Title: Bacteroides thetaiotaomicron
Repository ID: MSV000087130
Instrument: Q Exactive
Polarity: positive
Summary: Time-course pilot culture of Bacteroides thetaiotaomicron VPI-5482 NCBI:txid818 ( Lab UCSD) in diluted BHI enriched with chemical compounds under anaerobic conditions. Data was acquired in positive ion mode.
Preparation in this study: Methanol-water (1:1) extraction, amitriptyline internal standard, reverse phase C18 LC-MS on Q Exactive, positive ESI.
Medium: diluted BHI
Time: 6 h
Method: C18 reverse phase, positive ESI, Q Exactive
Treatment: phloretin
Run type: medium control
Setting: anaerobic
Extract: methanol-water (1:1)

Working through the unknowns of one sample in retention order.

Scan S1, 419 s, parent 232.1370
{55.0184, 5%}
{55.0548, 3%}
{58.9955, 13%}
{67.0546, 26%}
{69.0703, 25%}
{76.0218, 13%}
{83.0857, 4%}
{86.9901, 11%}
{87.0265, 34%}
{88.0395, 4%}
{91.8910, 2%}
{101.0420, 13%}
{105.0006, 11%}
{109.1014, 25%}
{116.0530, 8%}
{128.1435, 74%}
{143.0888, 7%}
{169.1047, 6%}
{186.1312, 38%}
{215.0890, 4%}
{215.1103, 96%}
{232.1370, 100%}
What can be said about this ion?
Fragment formulas: 215.1103 C11H19O2S+, 186.1312 C10H20NS+, 128.1435 C8H18N+. Likely 2-heptyl-1,3-thiazolidine-4-carboxylic acid, CCCCCCCC1NC(C(=O)O)CS1 (C11H21NO2S, [M+H]+). (p = 0.71).
Possible structures for C11H21NO2S [M+H]+ (probability): 2-heptyl-1,3-thiazolidine-4-carboxylic acid, CCCCCCCC1NC(C(=O)O)CS1 0.71 | 2-heptan-3-yl-1,3-thiazolidine-4-carboxylic acid, CCCCC(CC)C1NC(C(=O)O)CS1 0.03 | none of these 0.26

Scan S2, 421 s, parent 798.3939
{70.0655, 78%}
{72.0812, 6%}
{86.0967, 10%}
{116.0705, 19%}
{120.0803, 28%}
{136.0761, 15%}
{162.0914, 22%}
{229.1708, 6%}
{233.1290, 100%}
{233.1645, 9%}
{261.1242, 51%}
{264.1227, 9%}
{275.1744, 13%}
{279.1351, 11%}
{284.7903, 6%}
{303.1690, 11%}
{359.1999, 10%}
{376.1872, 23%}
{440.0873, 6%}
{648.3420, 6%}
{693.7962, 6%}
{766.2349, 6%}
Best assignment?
Fragment formulas: 376.1872 C19H26N3O5+, 261.1242 C14H17N2O3+, 233.1290 C13H17N2O2+, 162.0914 C10H12NO+, 120.0803 C8H10N+, 70.0655 C4H8N+. Best ion formula, uncertain: C40H56N5O12+. (p = 0.58)

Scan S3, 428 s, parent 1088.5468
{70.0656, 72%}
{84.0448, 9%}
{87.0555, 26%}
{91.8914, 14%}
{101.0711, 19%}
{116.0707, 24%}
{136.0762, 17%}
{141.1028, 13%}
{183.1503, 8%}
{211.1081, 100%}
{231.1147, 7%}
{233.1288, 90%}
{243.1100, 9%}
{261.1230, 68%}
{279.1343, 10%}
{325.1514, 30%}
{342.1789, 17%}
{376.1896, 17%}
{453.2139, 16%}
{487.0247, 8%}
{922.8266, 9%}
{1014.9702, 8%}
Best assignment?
Best ion formula, uncertain: C53H74N11O14+. (p = 0.58)

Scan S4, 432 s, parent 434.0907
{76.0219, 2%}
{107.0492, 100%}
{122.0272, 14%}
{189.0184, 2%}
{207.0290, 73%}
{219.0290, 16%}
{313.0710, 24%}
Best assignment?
Fragments: 207.0290 C10H7O5+, 107.0492 C7H7O+. Likely formula C20H19NO8S ([M+H]+, ion C20H20NO8S+). (p = 0.72)

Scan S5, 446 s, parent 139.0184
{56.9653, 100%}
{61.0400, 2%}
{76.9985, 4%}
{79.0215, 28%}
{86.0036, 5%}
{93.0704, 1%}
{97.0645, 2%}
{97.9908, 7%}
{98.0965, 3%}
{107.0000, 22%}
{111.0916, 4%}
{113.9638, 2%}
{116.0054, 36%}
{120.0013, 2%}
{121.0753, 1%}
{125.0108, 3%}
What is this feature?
Probably not a sample metabolite as such: calcium adduct ion, CaC4H7N2O+. (p = 0.92)

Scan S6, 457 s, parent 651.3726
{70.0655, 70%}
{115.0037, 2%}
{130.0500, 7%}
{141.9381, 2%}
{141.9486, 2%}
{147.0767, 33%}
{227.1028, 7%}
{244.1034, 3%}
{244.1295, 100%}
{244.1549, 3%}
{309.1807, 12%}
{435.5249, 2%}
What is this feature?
Fragment formulas: 309.1807 C16H25N2O4+, 244.1295 C10H18N3O4+, 227.1028 C10H15N2O4+, 147.0767 C5H11N2O3+, 130.0500 C5H8NO3+, 70.0655 C4H8N+. Best ion formula, uncertain: C31H51N6O9+. (p = 0.77)

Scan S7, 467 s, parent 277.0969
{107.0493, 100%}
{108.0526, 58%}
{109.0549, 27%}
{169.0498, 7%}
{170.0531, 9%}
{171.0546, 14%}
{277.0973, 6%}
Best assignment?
Formula candidates: C9H17N4O4S+ 0.51. If right, neutral C9H16N4O4S, [M+H]+. Small ions: 169.0498 C8H9O4+, 107.0493 C7H7O+.

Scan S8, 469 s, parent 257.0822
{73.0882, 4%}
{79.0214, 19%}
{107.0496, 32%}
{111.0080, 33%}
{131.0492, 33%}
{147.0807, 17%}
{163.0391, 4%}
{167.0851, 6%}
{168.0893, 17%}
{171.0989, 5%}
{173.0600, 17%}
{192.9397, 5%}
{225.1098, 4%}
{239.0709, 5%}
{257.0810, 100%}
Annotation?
Formula candidates: C10H18NaO4S+ 0.11. Precursor loses H2O to 239.0709. Small ions: 111.0080 C5H3O3+, 107.0496 C7H7O+.

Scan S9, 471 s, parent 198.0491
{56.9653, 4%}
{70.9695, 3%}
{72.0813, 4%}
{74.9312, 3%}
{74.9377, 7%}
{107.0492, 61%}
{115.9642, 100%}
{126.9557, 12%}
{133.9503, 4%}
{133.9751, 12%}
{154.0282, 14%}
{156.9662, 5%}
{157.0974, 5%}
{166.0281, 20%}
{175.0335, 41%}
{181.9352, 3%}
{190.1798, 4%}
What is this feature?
No annotation.

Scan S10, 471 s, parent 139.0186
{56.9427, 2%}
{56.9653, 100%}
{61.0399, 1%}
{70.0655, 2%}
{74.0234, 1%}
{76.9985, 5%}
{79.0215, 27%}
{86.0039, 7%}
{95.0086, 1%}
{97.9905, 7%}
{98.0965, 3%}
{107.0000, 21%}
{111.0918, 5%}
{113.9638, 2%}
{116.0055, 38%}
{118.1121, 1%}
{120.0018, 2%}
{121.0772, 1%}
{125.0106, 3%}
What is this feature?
Probably not a sample metabolite as such: calcium adduct ion, CaC4H7N2O+. (p = 0.92)

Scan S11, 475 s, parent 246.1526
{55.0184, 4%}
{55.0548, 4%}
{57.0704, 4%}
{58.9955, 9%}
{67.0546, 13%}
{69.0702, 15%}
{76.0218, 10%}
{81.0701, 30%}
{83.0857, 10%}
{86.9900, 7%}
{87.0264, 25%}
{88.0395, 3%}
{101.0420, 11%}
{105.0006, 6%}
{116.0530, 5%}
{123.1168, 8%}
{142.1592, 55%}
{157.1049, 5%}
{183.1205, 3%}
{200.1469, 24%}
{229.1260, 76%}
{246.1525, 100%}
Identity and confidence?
Fragments: 229.1260 C12H21O2S+, 142.1592 C9H20N+. Likely 2-octyl-1,3-thiazolidine-4-carboxylic acid, CCCCCCCCC1NC(C(=O)O)CS1 (C12H23NO2S, [M+H]+). (p = 0.70).
Possible structures for C12H23NO2S [M+H]+ (probability): 2-octyl-1,3-thiazolidine-4-carboxylic acid, CCCCCCCCC1NC(C(=O)O)CS1 0.70 | none of these 0.30

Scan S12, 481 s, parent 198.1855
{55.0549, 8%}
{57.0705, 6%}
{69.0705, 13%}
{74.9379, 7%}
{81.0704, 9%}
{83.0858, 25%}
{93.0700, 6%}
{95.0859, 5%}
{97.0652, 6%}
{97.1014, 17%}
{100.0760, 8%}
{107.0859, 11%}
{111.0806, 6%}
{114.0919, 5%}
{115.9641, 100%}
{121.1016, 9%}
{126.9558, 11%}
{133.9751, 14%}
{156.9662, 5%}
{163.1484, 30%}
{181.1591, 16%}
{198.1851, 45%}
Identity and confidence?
Main product ions: 163.1484 C12H19+, 83.0858 C6H11+. Composition C12H24NO+; not identified further.

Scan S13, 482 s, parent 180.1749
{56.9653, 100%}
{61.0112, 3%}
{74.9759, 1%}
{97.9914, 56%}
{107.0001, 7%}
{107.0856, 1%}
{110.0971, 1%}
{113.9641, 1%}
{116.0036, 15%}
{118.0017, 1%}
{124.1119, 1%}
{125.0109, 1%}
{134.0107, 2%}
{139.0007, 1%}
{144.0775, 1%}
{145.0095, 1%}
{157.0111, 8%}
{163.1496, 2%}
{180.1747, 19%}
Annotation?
Composition C12H22N+; not identified further. Possibly formed in the source. Some main peaks are unassigned, so the spectrum may be mixed.

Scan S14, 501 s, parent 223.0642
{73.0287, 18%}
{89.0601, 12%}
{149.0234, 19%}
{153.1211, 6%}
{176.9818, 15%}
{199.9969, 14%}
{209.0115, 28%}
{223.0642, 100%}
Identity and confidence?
Small ions: 89.0601 C4H9O2+, 73.0287 C3H5O2+.

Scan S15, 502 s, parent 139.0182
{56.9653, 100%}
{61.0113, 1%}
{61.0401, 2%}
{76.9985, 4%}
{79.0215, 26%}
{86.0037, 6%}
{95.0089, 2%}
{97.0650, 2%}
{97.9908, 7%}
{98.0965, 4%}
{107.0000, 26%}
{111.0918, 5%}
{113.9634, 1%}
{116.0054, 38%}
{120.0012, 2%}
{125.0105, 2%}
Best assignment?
Probably not a sample metabolite as such: calcium adduct ion, CaC4H7N2O+. (p = 0.92)
